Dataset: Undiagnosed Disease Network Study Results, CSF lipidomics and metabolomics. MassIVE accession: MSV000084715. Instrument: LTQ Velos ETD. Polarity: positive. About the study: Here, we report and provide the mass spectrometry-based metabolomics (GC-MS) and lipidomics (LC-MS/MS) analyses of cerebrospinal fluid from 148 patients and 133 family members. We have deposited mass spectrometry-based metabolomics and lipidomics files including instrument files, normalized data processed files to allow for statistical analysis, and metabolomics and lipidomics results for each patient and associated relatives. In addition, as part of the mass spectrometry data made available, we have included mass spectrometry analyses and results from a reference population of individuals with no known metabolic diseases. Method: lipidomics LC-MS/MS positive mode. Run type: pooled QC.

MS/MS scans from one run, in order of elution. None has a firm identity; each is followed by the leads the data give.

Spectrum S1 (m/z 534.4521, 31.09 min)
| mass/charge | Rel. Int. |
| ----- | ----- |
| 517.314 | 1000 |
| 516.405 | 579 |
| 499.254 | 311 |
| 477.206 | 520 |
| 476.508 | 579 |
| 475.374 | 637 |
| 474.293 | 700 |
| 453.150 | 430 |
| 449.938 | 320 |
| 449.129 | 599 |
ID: Tentative composition C33H60NO4+.

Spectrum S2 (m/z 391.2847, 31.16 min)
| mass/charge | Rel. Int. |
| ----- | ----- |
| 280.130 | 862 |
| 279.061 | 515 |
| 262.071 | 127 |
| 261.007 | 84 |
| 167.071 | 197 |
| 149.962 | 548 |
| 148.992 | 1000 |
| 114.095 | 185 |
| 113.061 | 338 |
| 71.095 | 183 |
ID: Tentative composition C24H39O4+. Much of the strong signal is not assigned to this ion.

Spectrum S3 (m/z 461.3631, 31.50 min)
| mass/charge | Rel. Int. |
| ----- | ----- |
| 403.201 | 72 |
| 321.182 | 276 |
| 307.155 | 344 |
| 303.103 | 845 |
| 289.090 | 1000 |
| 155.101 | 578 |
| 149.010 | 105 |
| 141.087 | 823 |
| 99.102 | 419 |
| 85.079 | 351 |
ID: Tentative composition C29H49O4+. This ion alone may not settle the call. Much of the strong signal is not assigned to this ion.

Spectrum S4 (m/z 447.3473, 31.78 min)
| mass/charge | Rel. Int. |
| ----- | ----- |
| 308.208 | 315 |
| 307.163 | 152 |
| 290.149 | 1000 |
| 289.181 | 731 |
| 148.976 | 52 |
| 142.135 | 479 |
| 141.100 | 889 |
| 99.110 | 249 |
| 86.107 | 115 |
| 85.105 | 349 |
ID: Tentative composition C28H47O4+. This scan alone may not settle the call.

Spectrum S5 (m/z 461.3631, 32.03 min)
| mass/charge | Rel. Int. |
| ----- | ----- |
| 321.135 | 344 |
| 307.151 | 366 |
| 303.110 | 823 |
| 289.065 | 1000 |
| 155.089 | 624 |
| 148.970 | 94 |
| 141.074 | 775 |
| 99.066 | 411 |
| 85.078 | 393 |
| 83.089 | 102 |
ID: Tentative composition C29H49O4+. This ion alone may not settle the call. Much of the strong signal is not assigned to this ion.

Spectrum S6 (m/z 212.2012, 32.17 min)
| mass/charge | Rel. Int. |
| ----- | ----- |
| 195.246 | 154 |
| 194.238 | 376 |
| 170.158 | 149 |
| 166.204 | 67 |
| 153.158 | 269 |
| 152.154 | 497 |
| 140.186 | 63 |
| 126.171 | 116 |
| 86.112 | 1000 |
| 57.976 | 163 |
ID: Tentative composition C13H26NO+. Much of the strong signal is not assigned to this ion.

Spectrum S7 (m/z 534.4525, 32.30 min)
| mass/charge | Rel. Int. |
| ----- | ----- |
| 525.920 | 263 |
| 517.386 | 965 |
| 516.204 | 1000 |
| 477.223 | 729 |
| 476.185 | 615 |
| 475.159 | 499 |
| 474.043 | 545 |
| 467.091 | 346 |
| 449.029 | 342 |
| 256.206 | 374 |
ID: Tentative composition C33H60NO4+. This scan alone may not settle the call.

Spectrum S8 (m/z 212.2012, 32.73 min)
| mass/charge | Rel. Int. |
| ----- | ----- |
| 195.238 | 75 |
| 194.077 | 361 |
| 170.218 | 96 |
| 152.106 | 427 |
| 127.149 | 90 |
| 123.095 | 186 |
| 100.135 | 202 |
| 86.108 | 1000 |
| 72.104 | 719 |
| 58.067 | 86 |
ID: Tentative composition C13H26NO+. Much of the strong signal is not assigned to this ion.

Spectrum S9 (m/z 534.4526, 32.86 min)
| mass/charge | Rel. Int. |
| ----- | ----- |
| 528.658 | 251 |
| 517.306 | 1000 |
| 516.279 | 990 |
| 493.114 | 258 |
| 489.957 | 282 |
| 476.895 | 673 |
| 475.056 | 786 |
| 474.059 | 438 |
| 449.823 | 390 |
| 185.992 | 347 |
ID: Tentative composition C33H60NO4+. This scan alone may not settle the call.

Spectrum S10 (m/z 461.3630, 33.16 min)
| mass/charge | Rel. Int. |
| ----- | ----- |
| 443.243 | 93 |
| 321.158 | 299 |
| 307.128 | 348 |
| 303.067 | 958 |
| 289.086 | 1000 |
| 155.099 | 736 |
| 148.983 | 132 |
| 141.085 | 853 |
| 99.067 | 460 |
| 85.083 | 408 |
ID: Tentative composition C29H49O4+. This ion alone may not settle the call. Much of the strong signal is not assigned to this ion.

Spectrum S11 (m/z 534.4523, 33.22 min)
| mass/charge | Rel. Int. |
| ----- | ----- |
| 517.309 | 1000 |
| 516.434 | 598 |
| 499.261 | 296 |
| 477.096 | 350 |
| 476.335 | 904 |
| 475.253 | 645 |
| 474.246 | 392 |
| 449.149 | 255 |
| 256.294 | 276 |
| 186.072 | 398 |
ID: Tentative composition C33H60NO4+. This scan alone may not settle the call.

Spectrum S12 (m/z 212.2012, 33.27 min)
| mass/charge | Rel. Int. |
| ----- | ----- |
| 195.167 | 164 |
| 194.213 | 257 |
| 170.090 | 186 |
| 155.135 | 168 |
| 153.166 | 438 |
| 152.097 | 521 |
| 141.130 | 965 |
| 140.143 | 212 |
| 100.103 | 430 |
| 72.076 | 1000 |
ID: Tentative composition C13H26NO+. Much of the strong signal is not assigned to this ion.

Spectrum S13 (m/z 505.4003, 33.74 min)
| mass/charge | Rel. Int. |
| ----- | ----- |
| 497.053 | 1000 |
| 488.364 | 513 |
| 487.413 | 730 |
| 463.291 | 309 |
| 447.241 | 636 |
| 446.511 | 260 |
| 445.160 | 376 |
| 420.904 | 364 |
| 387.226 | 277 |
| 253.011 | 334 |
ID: Tentative composition C30H53N2O4+. This scan alone may not settle the call. Much of the strong signal is not assigned to this ion.

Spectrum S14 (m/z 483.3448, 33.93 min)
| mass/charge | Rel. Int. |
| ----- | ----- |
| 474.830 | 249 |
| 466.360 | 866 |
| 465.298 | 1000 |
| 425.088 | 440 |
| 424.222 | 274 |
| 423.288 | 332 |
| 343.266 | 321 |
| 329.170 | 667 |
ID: Tentative composition C29H48NaO4+. This ion alone may not settle the call.

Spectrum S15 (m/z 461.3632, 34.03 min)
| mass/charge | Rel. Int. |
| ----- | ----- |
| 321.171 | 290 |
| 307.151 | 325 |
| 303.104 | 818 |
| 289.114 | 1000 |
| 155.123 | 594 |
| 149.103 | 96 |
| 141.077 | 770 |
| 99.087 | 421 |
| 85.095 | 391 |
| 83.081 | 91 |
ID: Tentative composition C29H49O4+. This ion alone may not settle the call. Much of the strong signal is not assigned to this ion.
